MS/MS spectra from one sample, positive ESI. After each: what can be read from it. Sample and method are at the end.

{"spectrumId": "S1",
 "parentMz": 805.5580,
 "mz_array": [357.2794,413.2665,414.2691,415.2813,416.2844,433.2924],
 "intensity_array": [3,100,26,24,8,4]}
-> [M+Na]+ of C48H78O8; a weak lead is CC(CCC(=O)O)C1CCC2C3C(O)CC4CC(OC(=O)CCC(C)C5CCC6C7C(O)CC8CC(O)CCC8(C)C7CC(O)C56C)CCC4(C)C3CCC12C or something close to it. This ion alone may not settle the call. Confidence 0.51. Elutes at 6.1 min.
Assigned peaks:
- 415.2813 C24H40NaO4+

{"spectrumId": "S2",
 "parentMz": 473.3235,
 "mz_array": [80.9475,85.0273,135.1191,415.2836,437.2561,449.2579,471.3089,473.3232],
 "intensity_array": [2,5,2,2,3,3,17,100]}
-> The ion is C27H46NaO5+. A better scan would help confirm this. Elutes at 6.2 min.

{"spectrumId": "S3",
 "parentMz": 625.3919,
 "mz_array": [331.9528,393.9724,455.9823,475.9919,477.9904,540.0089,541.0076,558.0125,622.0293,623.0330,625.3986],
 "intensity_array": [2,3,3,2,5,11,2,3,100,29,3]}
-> Best ion formula, uncertain: C34H57O10+. The call may need more than this one scan. Much of the strong signal is not assigned to this ion. Elutes at 6.8 min.

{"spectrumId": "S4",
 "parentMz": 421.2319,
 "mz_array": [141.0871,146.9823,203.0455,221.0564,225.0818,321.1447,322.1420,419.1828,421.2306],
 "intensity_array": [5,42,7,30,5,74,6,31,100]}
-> The ion is C18H39NaO7P+. A better scan would help confirm this. Elutes at 6.9 min.

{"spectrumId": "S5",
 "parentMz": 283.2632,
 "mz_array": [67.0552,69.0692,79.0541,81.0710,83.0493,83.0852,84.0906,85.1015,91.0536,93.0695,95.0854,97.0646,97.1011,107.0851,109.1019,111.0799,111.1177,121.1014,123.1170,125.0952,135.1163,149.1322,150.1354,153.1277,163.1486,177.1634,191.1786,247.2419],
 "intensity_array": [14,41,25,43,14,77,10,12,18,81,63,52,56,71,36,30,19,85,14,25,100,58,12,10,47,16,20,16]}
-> Likely formula C18H34O2 ([M+H]+, ion C18H35O2+). Confidence 0.86. Elutes at 7.2 min.
Assigned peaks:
- 69.0692 C5H9+
- 79.0541 C6H7+
- 83.0493 C5H7O+
- 83.0852 C6H11+
- 85.1015 C6H13+
- 91.0536 C7H7+
- 93.0695 C7H9+
- 95.0854 C7H11+
- 97.0646 C6H9O+
- 97.1011 C7H13+
- 107.0851 C8H11+
- 109.1019 C8H13+
- 111.0799 C7H11O+
- 121.1014 C9H13+
- 123.1170 C9H15+
- 125.0952 C8H13O+
- 135.1163 C10H15+
- 149.1322 C11H17+
- 153.1277 C10H17O+
- 247.2419 C18H31+ (2 H2O lost)

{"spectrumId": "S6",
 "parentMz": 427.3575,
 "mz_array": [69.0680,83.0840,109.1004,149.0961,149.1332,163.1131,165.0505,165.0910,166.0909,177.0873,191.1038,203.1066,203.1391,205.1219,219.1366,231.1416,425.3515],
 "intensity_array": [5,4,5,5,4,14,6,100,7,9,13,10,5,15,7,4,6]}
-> Likely formula C29H46O2 ([M+H]+, ion C29H47O2+). Likely class: Prenol lipids. A better scan would help confirm this. Confidence 0.70. Elutes at 8.3 min.
Assigned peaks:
- 109.1004 C8H13+
- 149.0961 C10H13O+
- 165.0910 C10H13O2+
- 203.1066 C13H15O2+
- 205.1219 C13H17O2+
- 219.1366 C14H19O2+
Ranked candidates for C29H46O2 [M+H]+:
- CC(C)=CCCC(C)=CCCC(C)CCCC1(C)CCc2c(C)c(O)c(C)c(C)c2O1 (30%)
- CC(C)=CCCC(C)=CCCC(C)=CCCC(C)CCc1c(C)c(O)c(C)c(C)c1O (5%)
- something else (65%)

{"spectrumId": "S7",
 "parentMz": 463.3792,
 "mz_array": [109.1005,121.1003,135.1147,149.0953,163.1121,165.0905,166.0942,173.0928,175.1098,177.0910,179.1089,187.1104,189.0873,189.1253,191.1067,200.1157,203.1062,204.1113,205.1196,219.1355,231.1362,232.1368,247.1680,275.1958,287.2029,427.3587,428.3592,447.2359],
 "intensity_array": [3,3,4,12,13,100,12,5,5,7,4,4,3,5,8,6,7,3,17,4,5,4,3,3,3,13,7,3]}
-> Likely formula C29H50O4 ([M+H]+, ion C29H51O4+). A better scan would help confirm this. Confidence 0.81. Elutes at 8.3 min.
Assigned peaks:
- 149.0953 C10H13O+
- 163.1121 C11H15O+
- 165.0905 C10H13O2+
- 177.0910 C11H13O2+
- 187.1104 C13H15O+
- 191.1067 C12H15O2+
- 203.1062 C13H15O2+
Ranked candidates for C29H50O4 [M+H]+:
- Cc1c(C)c2c(c(C)c1O)CCC(C)(CCCC(C)CCCC(C)(O)CCCC(C)(C)O)O2 (20%)
- Cc1c(C)c2c(c(C)c1O)CCC(C)(CCCC(C)CC(O)CC(C)CCCC(C)(C)O)O2 (7%)
- something else (73%)

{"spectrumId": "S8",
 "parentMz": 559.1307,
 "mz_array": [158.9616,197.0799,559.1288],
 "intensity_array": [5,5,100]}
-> Best ion formula, uncertain: C25H27N4O7S2+. A better scan would help confirm this. Confidence 0.79. Elutes at 8.5 min.
Assigned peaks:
- 158.9616 C4HNO4S+•
- 197.0799 C10H13O4+
- 559.1288 C25H27N4O7S2+ precursor

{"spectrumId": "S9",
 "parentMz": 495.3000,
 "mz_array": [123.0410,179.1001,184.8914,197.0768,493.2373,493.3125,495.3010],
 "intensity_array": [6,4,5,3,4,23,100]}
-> Best ion formula, uncertain: C33H39N2O2+. A better scan would help confirm this. Elutes at 9.3 min.

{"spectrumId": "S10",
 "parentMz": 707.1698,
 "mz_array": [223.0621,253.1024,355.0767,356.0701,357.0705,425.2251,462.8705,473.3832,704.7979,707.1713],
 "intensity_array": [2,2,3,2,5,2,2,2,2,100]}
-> Reads as siloxane background ion. A better scan would help confirm this. Confidence 0.93. Elutes at 9.6 min.

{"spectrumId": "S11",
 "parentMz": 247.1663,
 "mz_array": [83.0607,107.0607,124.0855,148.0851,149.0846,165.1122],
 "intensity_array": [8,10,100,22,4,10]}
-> Best ion formula, uncertain: C12H19N6+. The call may need more than this one scan. Elutes at 9.6 min.

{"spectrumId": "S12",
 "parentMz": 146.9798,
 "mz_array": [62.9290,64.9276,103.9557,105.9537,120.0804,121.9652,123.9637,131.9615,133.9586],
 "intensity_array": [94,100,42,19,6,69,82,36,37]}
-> Reads as inorganic or metal-containing ion. Confidence 0.80. Elutes at 9.6 min.

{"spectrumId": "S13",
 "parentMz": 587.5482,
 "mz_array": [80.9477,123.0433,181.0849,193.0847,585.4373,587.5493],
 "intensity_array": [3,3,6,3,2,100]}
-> The ion is C36H72N2NaO2+. This ion alone may not settle the call. Elutes at 9.7 min.

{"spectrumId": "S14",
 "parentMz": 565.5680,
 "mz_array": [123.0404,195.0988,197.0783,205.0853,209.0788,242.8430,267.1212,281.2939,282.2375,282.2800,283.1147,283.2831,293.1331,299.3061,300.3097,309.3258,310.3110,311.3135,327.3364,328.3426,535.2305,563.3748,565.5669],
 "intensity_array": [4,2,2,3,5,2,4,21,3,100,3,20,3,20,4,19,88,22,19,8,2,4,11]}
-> Best ion formula, uncertain: C36H73N2O2+. The call may need more than this one scan. Confidence 0.73. Elutes at 9.8 min.
Assigned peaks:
- 281.2939 C18H37N2+
- 299.3061 C18H39N2O+
- 309.3258 C20H41N2+
- 310.3110 C20H40NO+
- 327.3364 C20H43N2O+
- 565.5669 C36H73N2O2+ precursor
Ranked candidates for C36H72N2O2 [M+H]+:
- N-[2-(hexadecanoylamino)ethyl]octadecanamide, CCCCCCCCCCCCCCCCCC(=O)NCCNC(=O)CCCCCCCCCCCCCCC (10%)
- CCCCCCCCCCCCCCCC(=O)NCCN(CC)C(=O)CCCCCCCCCCCCCCC (in silico) (4%)
- something else (86%)

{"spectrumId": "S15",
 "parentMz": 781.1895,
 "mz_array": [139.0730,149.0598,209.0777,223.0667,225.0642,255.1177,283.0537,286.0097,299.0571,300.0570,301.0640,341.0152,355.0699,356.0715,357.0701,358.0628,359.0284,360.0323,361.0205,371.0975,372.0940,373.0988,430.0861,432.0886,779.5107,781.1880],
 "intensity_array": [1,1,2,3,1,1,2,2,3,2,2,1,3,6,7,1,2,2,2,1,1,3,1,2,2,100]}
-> Reads as siloxane background ion. Confidence 0.95. Elutes at 10.0 min.

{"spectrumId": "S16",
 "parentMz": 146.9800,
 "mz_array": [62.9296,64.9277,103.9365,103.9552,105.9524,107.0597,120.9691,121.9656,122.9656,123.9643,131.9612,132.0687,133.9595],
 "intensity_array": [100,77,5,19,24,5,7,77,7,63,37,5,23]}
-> Reads as inorganic or metal-containing ion. Confidence 0.80. Elutes at 10.2 min.

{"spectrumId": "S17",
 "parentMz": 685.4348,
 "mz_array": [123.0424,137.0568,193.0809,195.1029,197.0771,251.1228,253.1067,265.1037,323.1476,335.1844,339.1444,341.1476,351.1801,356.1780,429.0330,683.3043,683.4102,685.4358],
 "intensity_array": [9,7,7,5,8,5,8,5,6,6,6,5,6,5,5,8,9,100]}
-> Best ion formula, uncertain: C42H63NaO4P+. This ion alone may not settle the call. Elutes at 10.5 min.

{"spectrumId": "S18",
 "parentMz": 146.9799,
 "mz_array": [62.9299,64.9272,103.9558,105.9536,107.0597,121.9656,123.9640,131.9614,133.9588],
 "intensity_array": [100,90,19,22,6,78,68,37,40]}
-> Reads as inorganic or metal-containing ion. Confidence 0.80. Elutes at 10.7 min.

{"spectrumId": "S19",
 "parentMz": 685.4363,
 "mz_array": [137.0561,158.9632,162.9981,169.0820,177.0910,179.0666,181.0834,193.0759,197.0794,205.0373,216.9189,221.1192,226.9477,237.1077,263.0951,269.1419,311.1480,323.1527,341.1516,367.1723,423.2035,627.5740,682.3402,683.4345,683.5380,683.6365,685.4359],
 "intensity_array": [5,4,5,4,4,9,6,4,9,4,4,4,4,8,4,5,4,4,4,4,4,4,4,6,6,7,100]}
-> Best ion formula, uncertain: C42H63NaO4P+. This ion alone may not settle the call. Elutes at 11.0 min.

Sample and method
Organism or sample type: Acinonyx jubatus
Mass spectrometer: maXis
Study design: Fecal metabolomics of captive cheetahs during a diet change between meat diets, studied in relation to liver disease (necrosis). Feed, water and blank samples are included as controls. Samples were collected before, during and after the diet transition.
Run details: health: healthy; method: C18 positive ESI maXis; time: DAY 17; treatment: diet change to new meat diet; material: feces
Dataset: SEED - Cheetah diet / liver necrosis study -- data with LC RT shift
